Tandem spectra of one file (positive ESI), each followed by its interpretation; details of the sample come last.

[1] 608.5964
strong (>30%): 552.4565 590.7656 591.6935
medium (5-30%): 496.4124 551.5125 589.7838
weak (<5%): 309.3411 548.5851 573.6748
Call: The ion is C39H78NO3+. This scan alone may not settle the call. Eluted at 3808 s.

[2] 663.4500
strong (>30%): 495.2643 [C30H40O4P+] 551.3270 [C34H48O4P+] 607.3895 [C38H56O4P+]
medium (5-30%): 663.4524 [precursor]
weak (<5%): 439.2023 [C26H32O4P+]
Call: [M+H]+ of C42H63O4P; probably Tris(2,4-di-tert-butylphenyl)phosphate, CC(C)(C)c1ccc(OP(=O)(Oc2ccc(C(C)(C)C)cc2C(C)(C)C)Oc2ccc(C(C)(C)C)cc2C(C)(C)C)c(C(C)(C)C)c1 or a near isomer. Class: Organic phosphoric acids and derivatives. Estimated probability 0.75. Eluted at 3803 s.
Structure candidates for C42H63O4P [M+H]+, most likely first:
- Tris(2,4-di-tert-butylphenyl)phosphate, CC(C)(C)c1ccc(OP(=O)(Oc2ccc(C(C)(C)C)cc2C(C)(C)C)Oc2ccc(C(C)(C)C)cc2C(C)(C)C)c(C(C)(C)C)c1 (40%)
- tris(3,5-ditert-butylphenyl) phosphate, CC(C)(C)c1cc(OP(=O)(Oc2cc(C(C)(C)C)cc(C(C)(C)C)c2)Oc2cc(C(C)(C)C)cc(C(C)(C)C)c2)cc(C(C)(C)C)c1 (4%)
- other (56%)

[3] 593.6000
strong (>30%): 309.3257 [C20H41N2+] 310.3098 [C20H40NO+] 327.3362 [C20H43N2O+]
medium (5-30%): 593.5952 [precursor]
Call: [M+H]+ of C38H76N2O2; a weak lead is CCCCCCCCCCCCCCCCCC(=O)NCCNC(=O)CCCCCCCCCCCCCCCCC or something close to it. Class: Fatty Acyls. Estimated probability 0.52. Eluted at 3792 s.
Structure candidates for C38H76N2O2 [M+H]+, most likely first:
- CCCCCCCCCCCCCCCCCC(=O)NCCNC(=O)CCCCCCCCCCCCCCCCC (44%)
- other (56%)

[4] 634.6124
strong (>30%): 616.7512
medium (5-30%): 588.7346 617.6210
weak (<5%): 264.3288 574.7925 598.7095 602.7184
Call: The ion is C41H80NO3+. This scan alone may not settle the call. Much of the strong signal is not assigned to this ion. Eluted at 3798 s.

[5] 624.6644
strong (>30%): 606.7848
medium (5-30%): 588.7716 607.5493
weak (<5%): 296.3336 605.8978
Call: Tentative composition C41H86NO2+. This scan alone may not settle the call. Eluted at 3808 s.

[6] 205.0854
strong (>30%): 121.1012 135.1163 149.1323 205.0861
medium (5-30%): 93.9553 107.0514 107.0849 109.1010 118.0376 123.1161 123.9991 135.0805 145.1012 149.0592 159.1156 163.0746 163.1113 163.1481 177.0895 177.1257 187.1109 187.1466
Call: The ion is C12H13O3+. Eluted at 3800 s.

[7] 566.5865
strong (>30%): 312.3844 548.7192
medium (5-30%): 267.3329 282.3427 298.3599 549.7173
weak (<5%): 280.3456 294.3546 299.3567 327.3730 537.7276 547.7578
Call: The ion is C37H76NO2+. This scan alone may not settle the call. Eluted at 3794 s.

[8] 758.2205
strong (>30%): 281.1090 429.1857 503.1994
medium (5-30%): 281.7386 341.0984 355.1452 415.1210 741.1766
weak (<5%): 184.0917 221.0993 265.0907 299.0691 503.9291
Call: Reads as siloxane background ion. This scan alone may not settle the call. Estimated probability 0.93. Eluted at 3811 s.

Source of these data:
Source: Homo sapiens
Instrument: LTQ Orbitrap Velos
Sample metadata: method: lipidomics LC-MS/MS, HSST3 column, positive mode; material: primary lung fibroblasts; time: 12 h; treatment: mock infection (control)
Title: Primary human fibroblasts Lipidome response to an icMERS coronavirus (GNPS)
